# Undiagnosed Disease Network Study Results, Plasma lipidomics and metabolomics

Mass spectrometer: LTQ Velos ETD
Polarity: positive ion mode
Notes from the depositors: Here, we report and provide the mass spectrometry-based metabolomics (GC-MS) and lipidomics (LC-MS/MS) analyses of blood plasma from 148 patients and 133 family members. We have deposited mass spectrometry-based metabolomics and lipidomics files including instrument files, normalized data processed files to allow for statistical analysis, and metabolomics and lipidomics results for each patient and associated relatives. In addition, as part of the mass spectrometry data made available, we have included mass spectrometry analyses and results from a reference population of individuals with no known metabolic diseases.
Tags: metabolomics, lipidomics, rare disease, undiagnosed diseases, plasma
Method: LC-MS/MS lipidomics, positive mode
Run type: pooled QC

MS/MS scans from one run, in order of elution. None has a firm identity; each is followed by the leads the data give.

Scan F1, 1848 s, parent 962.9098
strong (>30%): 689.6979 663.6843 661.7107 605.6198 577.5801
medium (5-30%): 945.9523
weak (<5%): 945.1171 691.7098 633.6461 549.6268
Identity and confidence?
Best ion formula, uncertain: C61H120NO6+.

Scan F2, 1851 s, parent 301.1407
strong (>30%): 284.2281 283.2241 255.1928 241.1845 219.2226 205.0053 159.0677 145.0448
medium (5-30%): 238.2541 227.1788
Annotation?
Best ion formula, uncertain: C16H22NaO4+. A better scan would help confirm this.

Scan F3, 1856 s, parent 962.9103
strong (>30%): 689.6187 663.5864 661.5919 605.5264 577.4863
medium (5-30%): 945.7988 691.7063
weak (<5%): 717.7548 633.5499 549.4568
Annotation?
Composition C61H120NO6+; not identified further. A better scan would help confirm this. Much of the strong signal is not assigned to this ion.

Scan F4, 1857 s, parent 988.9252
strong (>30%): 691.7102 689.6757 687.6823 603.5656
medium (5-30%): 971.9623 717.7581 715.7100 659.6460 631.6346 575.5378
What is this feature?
Best ion formula, uncertain: C63H122NO6+.

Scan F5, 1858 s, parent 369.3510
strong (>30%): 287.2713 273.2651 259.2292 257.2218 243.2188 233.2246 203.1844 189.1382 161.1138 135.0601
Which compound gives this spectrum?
Composition C27H45+; not identified further. A better scan would help confirm this. Much of the strong signal is not assigned to this ion.

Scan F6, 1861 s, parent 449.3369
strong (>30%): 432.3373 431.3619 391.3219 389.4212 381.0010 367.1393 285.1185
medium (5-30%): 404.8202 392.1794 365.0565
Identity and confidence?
Best ion formula, uncertain: C26H45N2O4+. A better scan would help confirm this. Much of the strong signal is not assigned to this ion.

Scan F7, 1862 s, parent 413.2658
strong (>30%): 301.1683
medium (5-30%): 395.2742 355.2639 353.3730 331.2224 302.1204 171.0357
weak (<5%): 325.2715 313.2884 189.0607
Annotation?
Best ion formula, uncertain: C24H38NaO4+. A better scan would help confirm this.

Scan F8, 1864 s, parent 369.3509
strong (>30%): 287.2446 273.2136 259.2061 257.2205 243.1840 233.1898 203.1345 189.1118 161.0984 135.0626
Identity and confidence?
Composition C27H45+; not identified further. A better scan would help confirm this. Much of the strong signal is not assigned to this ion.
